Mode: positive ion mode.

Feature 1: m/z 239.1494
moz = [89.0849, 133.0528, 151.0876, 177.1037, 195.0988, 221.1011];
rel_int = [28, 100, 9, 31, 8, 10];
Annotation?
Composition C10H23O6+; not identified further. This scan alone may not settle the call. Some main peaks are unassigned, so the spectrum may be mixed. RT = 145 s

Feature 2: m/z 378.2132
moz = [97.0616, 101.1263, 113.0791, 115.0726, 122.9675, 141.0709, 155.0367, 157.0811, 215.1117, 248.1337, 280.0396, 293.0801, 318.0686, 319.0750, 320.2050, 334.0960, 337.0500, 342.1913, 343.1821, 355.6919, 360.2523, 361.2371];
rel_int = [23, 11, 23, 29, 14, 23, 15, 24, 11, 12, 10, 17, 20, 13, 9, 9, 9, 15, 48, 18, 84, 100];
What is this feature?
Best ion formula, uncertain: C17H32NO8+. This scan alone may not settle the call. Some main peaks are unassigned, so the spectrum may be mixed. RT = 116 s

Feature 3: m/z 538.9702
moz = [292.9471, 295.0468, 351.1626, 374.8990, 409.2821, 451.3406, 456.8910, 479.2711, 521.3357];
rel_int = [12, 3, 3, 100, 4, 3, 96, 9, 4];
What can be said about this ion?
Reads as inorganic or metal-containing ion. This scan alone may not settle the call. RT = 170 s

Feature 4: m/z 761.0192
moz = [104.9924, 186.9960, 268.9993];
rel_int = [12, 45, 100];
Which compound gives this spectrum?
Likely salt cluster ion: C18H27O18Na10+. RT = 162 s

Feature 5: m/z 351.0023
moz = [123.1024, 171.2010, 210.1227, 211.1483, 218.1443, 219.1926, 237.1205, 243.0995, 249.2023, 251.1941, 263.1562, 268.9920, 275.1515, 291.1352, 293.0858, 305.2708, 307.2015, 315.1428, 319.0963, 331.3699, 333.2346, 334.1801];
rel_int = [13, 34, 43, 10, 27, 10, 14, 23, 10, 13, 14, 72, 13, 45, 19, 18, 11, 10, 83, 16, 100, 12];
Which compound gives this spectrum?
Likely salt cluster ion: C8H12O8Na5+. This scan alone may not settle the call. RT = 174 s

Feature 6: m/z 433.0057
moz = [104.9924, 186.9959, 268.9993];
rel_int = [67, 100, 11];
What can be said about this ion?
Likely salt cluster ion: C10H15O10Na6+. RT = 156 s

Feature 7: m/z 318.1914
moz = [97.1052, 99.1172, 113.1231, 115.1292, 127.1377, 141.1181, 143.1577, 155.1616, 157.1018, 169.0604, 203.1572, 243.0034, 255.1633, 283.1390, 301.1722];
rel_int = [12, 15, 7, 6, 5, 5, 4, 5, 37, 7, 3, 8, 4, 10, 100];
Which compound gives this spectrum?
Composition C15H28NO6+; not identified further. This scan alone may not settle the call. Some main peaks are unassigned, so the spectrum may be mixed. RT = 80 s

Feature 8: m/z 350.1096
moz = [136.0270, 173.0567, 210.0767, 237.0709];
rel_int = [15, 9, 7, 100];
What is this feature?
Formula: undetermined. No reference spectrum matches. RT = 152 s

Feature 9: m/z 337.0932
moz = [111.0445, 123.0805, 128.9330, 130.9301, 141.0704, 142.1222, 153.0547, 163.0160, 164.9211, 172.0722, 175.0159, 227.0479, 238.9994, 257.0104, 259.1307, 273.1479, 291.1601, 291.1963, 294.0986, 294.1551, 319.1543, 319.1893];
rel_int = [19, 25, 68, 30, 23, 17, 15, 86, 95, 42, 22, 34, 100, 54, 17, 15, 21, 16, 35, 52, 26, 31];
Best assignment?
Small ions: 153.0547 C8H9O3+, 141.0704 C11H9+, 123.0805 C8H11O+, 111.0445 C6H7O2+. Formula: undetermined. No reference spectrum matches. RT = 135 s

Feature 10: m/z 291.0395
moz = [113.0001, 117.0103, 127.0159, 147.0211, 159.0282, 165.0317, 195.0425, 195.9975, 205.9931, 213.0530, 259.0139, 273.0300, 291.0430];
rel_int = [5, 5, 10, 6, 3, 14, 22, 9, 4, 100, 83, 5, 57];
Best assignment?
Reads as metal adduct ion. RT = 145 s

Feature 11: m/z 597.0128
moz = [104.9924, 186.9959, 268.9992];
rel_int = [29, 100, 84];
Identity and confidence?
Likely salt cluster ion: C14H21O14Na8+. RT = 159 s

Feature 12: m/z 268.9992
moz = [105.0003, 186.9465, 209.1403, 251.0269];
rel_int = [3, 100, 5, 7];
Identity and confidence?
Likely salt cluster ion: C6H9O6Na4+. This scan alone may not settle the call. RT = 172 s

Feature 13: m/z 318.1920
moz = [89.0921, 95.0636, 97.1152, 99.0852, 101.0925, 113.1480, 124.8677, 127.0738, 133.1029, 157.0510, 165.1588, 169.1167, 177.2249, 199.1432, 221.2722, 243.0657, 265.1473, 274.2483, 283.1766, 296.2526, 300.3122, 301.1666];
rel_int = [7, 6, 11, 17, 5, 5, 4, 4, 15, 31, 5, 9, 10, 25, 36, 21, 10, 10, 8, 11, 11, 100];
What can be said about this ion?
Composition C15H28NO6+; not identified further. This scan alone may not settle the call. RT = 131 s

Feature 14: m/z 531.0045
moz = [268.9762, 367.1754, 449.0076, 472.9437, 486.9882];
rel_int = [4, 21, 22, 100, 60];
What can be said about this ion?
Reads as inorganic or metal-containing ion. This scan alone may not settle the call. RT = 168 s

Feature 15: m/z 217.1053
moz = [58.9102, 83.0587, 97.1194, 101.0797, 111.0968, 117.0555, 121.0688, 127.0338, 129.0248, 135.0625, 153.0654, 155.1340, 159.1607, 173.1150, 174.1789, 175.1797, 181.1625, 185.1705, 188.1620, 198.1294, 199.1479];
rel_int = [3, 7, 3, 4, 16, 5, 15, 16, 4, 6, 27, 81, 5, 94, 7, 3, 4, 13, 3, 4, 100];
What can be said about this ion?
Losses from the precursor: CO2 to 173.1150. Formula: undetermined. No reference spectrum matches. RT = 154 s

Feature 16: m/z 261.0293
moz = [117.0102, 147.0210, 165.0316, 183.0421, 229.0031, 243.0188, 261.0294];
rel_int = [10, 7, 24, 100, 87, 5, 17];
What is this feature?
Reads as metal adduct ion. RT = 138 s

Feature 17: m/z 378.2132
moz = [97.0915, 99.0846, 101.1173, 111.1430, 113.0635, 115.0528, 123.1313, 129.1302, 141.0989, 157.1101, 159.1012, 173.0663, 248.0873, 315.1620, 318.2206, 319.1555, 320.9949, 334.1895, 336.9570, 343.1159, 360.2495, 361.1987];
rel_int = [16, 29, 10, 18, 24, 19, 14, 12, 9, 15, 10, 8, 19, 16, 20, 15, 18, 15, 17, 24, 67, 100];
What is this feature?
Best ion formula, uncertain: C17H32NO8+. This scan alone may not settle the call. Some main peaks are unassigned, so the spectrum may be mixed. RT = 91 s

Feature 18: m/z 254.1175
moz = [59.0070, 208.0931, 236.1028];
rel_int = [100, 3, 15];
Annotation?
Best ion formula, uncertain: C16H16NO2+. This scan alone may not settle the call. Some main peaks are unassigned, so the spectrum may be mixed. RT = 134 s

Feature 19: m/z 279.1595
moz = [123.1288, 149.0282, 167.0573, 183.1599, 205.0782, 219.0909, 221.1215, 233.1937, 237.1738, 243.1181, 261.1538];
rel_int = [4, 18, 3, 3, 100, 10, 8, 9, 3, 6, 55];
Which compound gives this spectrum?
Composition C16H23O4+; not identified further. This scan alone may not settle the call. Some main peaks are unassigned, so the spectrum may be mixed. RT = 109 s

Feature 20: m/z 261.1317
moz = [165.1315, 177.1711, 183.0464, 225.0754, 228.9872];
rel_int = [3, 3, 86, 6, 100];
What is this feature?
Best ion formula, uncertain: C10H22NaO6+. Another ion of the same compound would help confirm this. Some main peaks are unassigned, so the spectrum may be mixed. RT = 150 s

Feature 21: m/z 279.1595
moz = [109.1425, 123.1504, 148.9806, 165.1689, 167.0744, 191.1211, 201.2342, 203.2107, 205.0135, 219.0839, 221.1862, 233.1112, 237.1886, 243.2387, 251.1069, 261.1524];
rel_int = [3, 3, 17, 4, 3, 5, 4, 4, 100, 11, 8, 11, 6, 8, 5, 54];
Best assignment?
Best ion formula, uncertain: C16H23O4+. Some main peaks are unassigned, so the spectrum may be mixed. RT = 84 s

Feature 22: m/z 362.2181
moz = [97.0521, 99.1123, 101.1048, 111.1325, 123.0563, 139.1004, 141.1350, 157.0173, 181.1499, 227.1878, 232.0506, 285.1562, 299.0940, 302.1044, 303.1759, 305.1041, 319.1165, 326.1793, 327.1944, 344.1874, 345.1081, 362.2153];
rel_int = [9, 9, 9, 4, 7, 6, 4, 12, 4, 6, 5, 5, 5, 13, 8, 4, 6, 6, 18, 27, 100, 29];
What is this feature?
Composition C17H32NO7+; not identified further. This scan alone may not settle the call. Some main peaks are unassigned, so the spectrum may be mixed. RT = 124 s

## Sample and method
Species: Homo sapiens
Mass spectrometer: LTQ Velos ETD
Preparation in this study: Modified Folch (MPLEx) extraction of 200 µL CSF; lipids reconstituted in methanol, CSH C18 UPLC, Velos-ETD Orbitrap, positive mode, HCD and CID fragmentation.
Sample: material: cerebrospinal fluid; clinical group: reference population (no known metabolic disease); method: lipidomics LC-MS/MS positive mode
Title: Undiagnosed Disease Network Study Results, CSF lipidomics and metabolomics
